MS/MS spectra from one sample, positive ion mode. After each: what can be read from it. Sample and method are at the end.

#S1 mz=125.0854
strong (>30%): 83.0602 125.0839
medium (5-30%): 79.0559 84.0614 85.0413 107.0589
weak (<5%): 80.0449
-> Small ions: 79.0559 C6H7+. No confident formula. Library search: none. Retention 7.4 min.

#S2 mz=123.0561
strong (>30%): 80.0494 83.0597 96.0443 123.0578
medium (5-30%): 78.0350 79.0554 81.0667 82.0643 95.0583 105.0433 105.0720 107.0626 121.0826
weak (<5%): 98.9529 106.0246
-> Losses from the precursor: CH3NO to 78.0350. Ranked ion formulas (unconfirmed): C6H7N2O+, score 0.83. The first would be C6H6N2O as [M+H]+. Assuming C6H7N2O+: peaks explained: 96.0443 C5H6NO+, 80.0494 C5H6N+, 78.0350 C5H4N+. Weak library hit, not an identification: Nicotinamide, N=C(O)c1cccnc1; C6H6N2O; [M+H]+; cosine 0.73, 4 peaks. Retention 7.4 min.

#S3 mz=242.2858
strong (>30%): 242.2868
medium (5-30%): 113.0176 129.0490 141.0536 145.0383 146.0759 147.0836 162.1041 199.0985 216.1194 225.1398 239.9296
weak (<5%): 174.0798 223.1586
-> Tentative composition C16H36N+. A better scan would help confirm this. Retention 7.5 min.

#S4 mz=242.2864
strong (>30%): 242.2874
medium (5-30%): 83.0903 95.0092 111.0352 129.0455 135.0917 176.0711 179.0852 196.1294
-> Tentative composition C16H36N+. A better scan would help confirm this. Retention 7.5 min.

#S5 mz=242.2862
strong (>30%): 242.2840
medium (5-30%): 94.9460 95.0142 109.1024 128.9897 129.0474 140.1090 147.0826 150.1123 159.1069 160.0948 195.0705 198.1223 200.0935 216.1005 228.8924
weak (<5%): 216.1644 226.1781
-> Tentative composition C16H36N+. A better scan would help confirm this. Retention 7.6 min.

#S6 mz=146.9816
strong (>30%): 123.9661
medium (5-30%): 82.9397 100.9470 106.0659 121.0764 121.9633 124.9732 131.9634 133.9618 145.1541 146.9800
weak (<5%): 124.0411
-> Reads as inorganic or metal-containing ion. Retention 7.6 min.

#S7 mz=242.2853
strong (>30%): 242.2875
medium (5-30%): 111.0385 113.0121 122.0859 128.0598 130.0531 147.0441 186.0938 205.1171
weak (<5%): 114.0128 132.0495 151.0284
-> Ion formula C16H36N+; adduct and structure open. A better scan would help confirm this. Retention 7.7 min.

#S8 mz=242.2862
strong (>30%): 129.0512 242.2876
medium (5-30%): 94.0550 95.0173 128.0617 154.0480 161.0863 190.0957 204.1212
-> Ion formula C16H36N+; adduct and structure open. A better scan would help confirm this. Retention 7.7 min.

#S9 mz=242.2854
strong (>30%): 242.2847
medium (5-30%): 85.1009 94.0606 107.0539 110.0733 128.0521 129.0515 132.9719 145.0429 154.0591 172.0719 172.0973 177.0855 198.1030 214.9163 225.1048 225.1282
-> Ion formula C16H36N+; adduct and structure open. A better scan would help confirm this. Retention 7.7 min.

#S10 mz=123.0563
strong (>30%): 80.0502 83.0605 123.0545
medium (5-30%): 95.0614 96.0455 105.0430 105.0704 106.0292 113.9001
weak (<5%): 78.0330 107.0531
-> [M+H]+ of C6H6N2O, probably Nicotinamide, NC(=O)c1cccnc1. Likely class: Pyridines and derivatives. Retention 7.7 min.
Ranked candidates for C6H6N2O [M+H]+: Nicotinamide, NC(=O)c1cccnc1 0.84; not listed 0.16
Assigned peaks: 78.0330: C5H4N+ loss of CH3NO; 80.0502: C5H6N+ loss of HNCO; 95.0614: C5H7N2+ loss of CO; 96.0455: C5H6NO+ loss of HCN; 106.0292: C6H4NO+ loss of NH3; 123.0545: C6H7N2O+ precursor

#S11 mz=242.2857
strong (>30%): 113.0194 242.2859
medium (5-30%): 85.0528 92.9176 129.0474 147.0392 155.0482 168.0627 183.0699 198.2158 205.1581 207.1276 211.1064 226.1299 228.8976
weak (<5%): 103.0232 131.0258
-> Tentative composition C16H36N+. A better scan would help confirm this. Retention 7.7 min.

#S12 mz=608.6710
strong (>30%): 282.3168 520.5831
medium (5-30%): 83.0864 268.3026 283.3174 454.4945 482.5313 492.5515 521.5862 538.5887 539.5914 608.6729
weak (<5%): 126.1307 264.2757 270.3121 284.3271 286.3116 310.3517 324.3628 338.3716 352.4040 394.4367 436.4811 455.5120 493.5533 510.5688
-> Tentative composition C41H86NO+. A better scan would help confirm this. Retention 7.8 min.
Assigned peaks: 83.0864: C6H11+; 268.3026: C18H38N+; 282.3168: C19H40N+; 482.5313: C32H68NO+; 492.5515: C34H70N+; 520.5831: C36H74N+ loss of C5H12O; 608.6729: C41H86NO+ precursor

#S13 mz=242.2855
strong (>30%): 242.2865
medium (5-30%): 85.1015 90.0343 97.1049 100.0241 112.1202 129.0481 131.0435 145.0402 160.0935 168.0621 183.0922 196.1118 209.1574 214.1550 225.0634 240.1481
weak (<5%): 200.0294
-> Ion formula C16H36N+; adduct and structure open. A better scan would help confirm this. Retention 7.8 min.

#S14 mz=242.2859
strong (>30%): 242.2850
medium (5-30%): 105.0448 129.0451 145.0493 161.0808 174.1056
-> Tentative composition C16H36N+. Retention 7.8 min.

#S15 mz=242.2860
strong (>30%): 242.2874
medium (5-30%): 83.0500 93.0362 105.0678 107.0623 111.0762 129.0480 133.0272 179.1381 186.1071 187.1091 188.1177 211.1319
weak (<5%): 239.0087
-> Ion formula C16H36N+; adduct and structure open. A better scan would help confirm this. Retention 7.9 min.

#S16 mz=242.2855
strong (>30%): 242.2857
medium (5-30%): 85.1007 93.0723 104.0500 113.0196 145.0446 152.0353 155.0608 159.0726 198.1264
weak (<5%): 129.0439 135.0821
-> Tentative composition C16H36N+. Retention 7.9 min.

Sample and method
Species: Mus musculus
Mass spectrometer: maXis
Material: heart tissue
Dataset: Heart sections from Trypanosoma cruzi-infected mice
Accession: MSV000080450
